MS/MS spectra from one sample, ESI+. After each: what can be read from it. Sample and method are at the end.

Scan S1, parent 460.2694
119.0865   46 C9H11+ / 135.0815   13 C9H11O+ / 281.1394   8 C15H21O5+ / 415.2126   65 C24H31O6+ (loss of C2H7N) / 443.2063   14 / 460.2699   100 C26H38NO6+ precursor
-> Tentative composition C26H38NO6+. Observed at 0.6 min.

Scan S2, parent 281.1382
69.0354   11 / 83.0503   3 / 85.0311   4 / 91.0550   6 C7H7+ / 105.0714   7 / 107.0858   26 C8H11+ / 111.0445   3 C6H7O2+ / 119.0844   6 C9H11+ / 129.0547   9 C6H9O3+ / 133.0648   30 C9H9O+ / 135.0804   78 C9H11O+ / 147.0651   11 C6H11O4+ / 149.0229   21 C8H5O3+ / 150.0270   34 / 151.0285   40 / 207.0907   9 / 263.1313   4 / 281.1378   100 C15H21O5+ precursor
-> Likely formula C15H20O5 ([M+H]+, ion C15H21O5+). Observed at 0.7 min.

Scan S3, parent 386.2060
83.0501   6 C5H7O+ / 257.0577   9 C11H14O5P+ / 313.1209   89 C15H22O5P+ (loss of C4H11N) / 369.1838   100 C19H30O5P+ (loss of NH3) / 386.2096   26 C19H33NO5P+ precursor
-> Tentative composition C19H33NO5P+. Observed at 0.8 min.

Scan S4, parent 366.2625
88.1129   100 C5H14N+ / 91.0535   13 C7H7+ / 238.2521   33 C16H32N+ / 274.2302   8 / 279.0973   5 / 330.3163   89
-> Tentative composition C21H36NO4+. Observed at 0.9 min.

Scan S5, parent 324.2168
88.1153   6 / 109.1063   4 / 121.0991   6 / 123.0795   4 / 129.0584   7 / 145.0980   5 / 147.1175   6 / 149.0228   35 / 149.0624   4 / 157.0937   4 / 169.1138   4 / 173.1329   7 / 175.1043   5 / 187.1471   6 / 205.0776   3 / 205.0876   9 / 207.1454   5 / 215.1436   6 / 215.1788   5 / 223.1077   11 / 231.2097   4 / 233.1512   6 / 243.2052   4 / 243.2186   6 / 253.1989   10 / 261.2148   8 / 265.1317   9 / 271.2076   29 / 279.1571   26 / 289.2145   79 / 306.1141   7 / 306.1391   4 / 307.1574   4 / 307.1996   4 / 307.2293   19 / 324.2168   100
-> Tentative composition C18H30NO4+. This scan alone may not settle the call. Observed at 1.0 min.

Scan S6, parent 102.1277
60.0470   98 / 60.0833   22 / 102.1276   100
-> Tentative composition C6H16N+. Observed at 1.1 min.

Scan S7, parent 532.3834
89.0599   2 / 133.0857   4 / 165.0902   2 C10H13O2+ / 177.1123   2 / 233.1900   3 C16H25O+ / 277.2173   6 C18H29O2+ / 321.2409   2 / 403.2330   10 C20H35O8+ / 515.3564   37 C28H51O8+ (loss of NH3) / 532.3829   100 C28H54NO8+ precursor
-> Likely CC(C)(C)CC(C)(C)c1ccc(OCCOCCOCCOCCOCCOCCOCCO)cc1 (C28H50O8, [M+NH4]+). Observed at 1.1 min.
Ranked candidates for C28H50O8 [M+NH4]+: 73% CC(C)(C)CC(C)(C)c1ccc(OCCOCCOCCOCCOCCOCCOCCO)cc1; 3% CCCCCC(C)(C)c1ccc(OCCOCCOCCOCCOCCOCCOCCO)cc1; 24% other

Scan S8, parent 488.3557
89.0606   2 / 121.0646   3 C8H9O+ / 133.0861   4 / 165.0892   5 / 177.1117   3 / 209.1179   2 C12H17O3+ / 233.1897   3 C16H25O+ / 277.2166   6 / 359.2054   23 C18H31O7+ / 415.2096   4 / 471.3315   50 C26H47O7+ (loss of NH3) / 488.3577   100 C26H50NO7+ precursor
-> Likely CC(C)(C)CC(C)(C)c1ccc(OCCOCCOCCOCCOCCOCCO)cc1 (C26H46O7, [M+NH4]+). Observed at 1.1 min.
Ranked candidates for C26H46O7 [M+NH4]+: 78% CC(C)(C)CC(C)(C)c1ccc(OCCOCCOCCOCCOCCOCCO)cc1; 22% other

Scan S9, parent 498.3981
71.0869   2 / 89.0599   3 C4H9O2+ / 131.1087   2 / 157.1568   2 / 177.1120   2 C8H17O4+ / 201.1838   10 C12H25O2+ / 245.2084   2 / 283.1796   1 / 289.2383   2 / 347.2818   5 / 423.3309   2 C22H47O7+ (loss of C3H9NO) / 481.2194   1 / 481.3740   32 C25H53O8+ (loss of NH3) / 496.8124   2 / 498.3990   100 C25H56NO8+ precursor
-> Likely formula C25H52O8 ([M+NH4]+, ion C25H56NO8+). This scan alone may not settle the call. Observed at 1.1 min.
Ranked candidates for C25H52O8 [M+NH4]+: 29% CCCCCCCCCCCOCCOCCOCCOCCOCCOCCOCCO; 4% CCCCCCCCCC(C)OCCOCCOCCOCCOCCOCCOCCO (in silico); 67% other

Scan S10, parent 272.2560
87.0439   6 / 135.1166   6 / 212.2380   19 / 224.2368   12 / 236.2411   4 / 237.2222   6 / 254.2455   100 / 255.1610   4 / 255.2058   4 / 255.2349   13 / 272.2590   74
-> Likely formula C16H33NO2 ([M+H]+, ion C16H34NO2+). Observed at 1.1 min.

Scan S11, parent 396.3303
89.0608   8 C4H9O2+ / 133.0855   11 C6H13O3+ / 177.1120   5 C8H17O4+ / 229.2161   4 / 239.1494   29 C10H23O6+ / 379.3038   100 C20H43O6+ (loss of NH3) / 396.3327   73 C20H46NO6+ precursor
-> [M+NH4]+ of C20H42O6; a weak lead is 2-[2-[2-[2-(2-decoxyethoxy)ethoxy]ethoxy]ethoxy]ethanol, CCCCCCCCCCOCCOCCOCCOCCOCCO or something close to it. Observed at 1.1 min.
Ranked candidates for C20H42O6 [M+NH4]+: 35% 2-[2-[2-[2-(2-decoxyethoxy)ethoxy]ethoxy]ethoxy]ethanol, CCCCCCCCCCOCCOCCOCCOCCOCCO; 11% CC(C)CCCCCCCOCCOCCOCCOCCOCCO; 5% CCCCCCC(C)CCOCCOCCOCCOCCOCCO; 5% CCCCC(C)CCCCOCCOCCOCCOCCOCCO; 5% CCCCCCCC(C)COCCOCCOCCOCCOCCO; 39% other

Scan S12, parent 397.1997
91.0543   1 C7H7+ / 95.0489   2 C6H7O+ / 101.0237   4 C4H5O3+ / 105.0704   1 C8H9+ / 107.0859   8 C8H11+ / 111.0445   1 C6H7O2+ / 113.0598   1 C6H9O2+ / 119.0861   15 C9H11+ / 129.0561   3 / 133.0651   13 C9H9O+ / 133.1006   3 C10H13+ / 135.0806   28 C9H11O+ / 145.1012   3 C11H13+ / 149.0959   5 C10H13O+ / 157.1004   3 C12H13+ / 161.0957   3 C11H13O+ / 171.1170   4 C13H15+ / 173.0970   2 C12H13O+ / 199.1118   6 C14H15O+ / 207.1015   28 C12H15O3+ / 217.1207   3 / 263.1283   29 C15H19O4+ / 380.3082   3 / 397.2015   100 C24H29O5+ precursor
-> Tentative composition C24H29O5+. Observed at 1.2 min.
Ranked candidates for C24H30O6 [M+H-H2O]+: 10% Dimethyldibenzylidene sorbitol, Cc1ccc(C2OC3COC(c4ccc(C)c(C)c4)OC3C(C(O)CO)O2)cc1C; 3% Cc1cc(C)cc(C2OC3COC(c4cc(C)cc(C)c4)OC3C(C(O)CO)O2)c1; 87% other

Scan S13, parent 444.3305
121.0647   6 C8H9O+ / 133.0862   5 / 165.0913   7 C10H13O2+ / 209.1163   4 C12H17O3+ / 233.1886   5 C16H25O+ / 277.2179   7 / 315.1810   46 C16H27O6+ / 399.2524   4 / 427.3045   78 C24H43O6+ (loss of NH3) / 444.3323   100 C24H46NO6+ precursor
-> Likely CC(C)(C)CC(C)(C)c1ccc(OCCOCCOCCOCCOCCO)cc1 (C24H42O6, [M+NH4]+). Class: Benzene and substituted derivatives. Observed at 1.2 min.
Ranked candidates for C24H42O6 [M+NH4]+: 74% CC(C)(C)CC(C)(C)c1ccc(OCCOCCOCCOCCOCCO)cc1; 5% CCCCCC(C)(C)c1ccc(OCCOCCOCCOCCOCCO)cc1; 21% other

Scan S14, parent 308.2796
85.1014   5 C6H13+ / 89.0605   18 / 133.0859   7 / 151.0962   67 C6H15O4+ / 291.2527   100 C16H35O4+ (loss of NH3) / 308.2786   33 C16H38NO4+ precursor
-> Tentative composition C16H38NO4+. Observed at 1.2 min.
Ranked candidates for C16H34O4 [M+NH4]+: 20% 2-[2-(2-decoxyethoxy)ethoxy]ethanol, CCCCCCCCCCOCCOCCOCCO; 4% 2-[2-[2-(3-methylnonoxy)ethoxy]ethoxy]ethanol, CCCCCCC(C)CCOCCOCCOCCO; 4% 2-[2-[2-(8-methylnonoxy)ethoxy]ethoxy]ethanol, CC(C)CCCCCCCOCCOCCOCCO; 3% 2-[2-[2-(2-methylnonoxy)ethoxy]ethoxy]ethanol, CCCCCCCC(C)COCCOCCOCCO; 69% other

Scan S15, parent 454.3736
71.0880   3 / 133.0845   4 / 157.1596   7 C10H21O+ / 201.1815   4 / 229.2290   3 / 245.2090   13 / 273.2446   4 / 303.2524   5 / 313.2672   4 / 361.3030   4 / 365.3244   4 / 379.3211   4 / 419.3025   3 / 437.3446   68 C23H49O7+ (loss of NH3) / 454.3736   100 C23H52NO7+ precursor
-> Likely formula C23H48O7 ([M+NH4]+, ion C23H52NO7+). Class: Organooxygen compounds. This scan alone may not settle the call. Observed at 1.2 min.
Ranked candidates for C23H48O7 [M+NH4]+: 31% CCCCCCCCCCCOCCOCCOCCOCCOCCOCCO; 16% CCCCCCCCCCOCCOCCOCCOCCOCCOCCOC; 53% other

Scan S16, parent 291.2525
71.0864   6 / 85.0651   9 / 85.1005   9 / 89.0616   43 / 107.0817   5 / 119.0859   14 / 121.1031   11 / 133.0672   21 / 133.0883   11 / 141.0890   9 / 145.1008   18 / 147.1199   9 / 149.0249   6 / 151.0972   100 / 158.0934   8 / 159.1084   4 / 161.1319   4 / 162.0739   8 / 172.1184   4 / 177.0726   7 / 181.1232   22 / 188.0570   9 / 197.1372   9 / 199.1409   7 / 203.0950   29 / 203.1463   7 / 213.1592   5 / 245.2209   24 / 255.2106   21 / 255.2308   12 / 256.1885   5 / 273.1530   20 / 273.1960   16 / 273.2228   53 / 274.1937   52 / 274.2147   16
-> Mass differences fit 2 H2O to 255.2308. By mass alone: 85.1005 C6H13+, 71.0864 C5H11+. No formula scored well. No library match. Observed at 1.2 min.

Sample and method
Organism: Homo sapiens
Study design: Huh-7 (HuH-7 Lok) hepatoma cells with stable overexpression or shRNA knockdown of NAFLD-associated genes (GCKR, PPP1R3B, TM6SF2) were lipid-starved and loaded with oleic acid. Untargeted lipidomics compares each modified line with its vector or non-targeting control.
Sample metadata: genotype: PPP1R3B knockdown (shRNA 2640); time: 24 h; material: cultured hepatoma cells; method: positive mode QTOF lipidomics; strain: HuH-7 Lok; medium: delipidated serum DMEM; treatment: oleic acid 200 uM
Project: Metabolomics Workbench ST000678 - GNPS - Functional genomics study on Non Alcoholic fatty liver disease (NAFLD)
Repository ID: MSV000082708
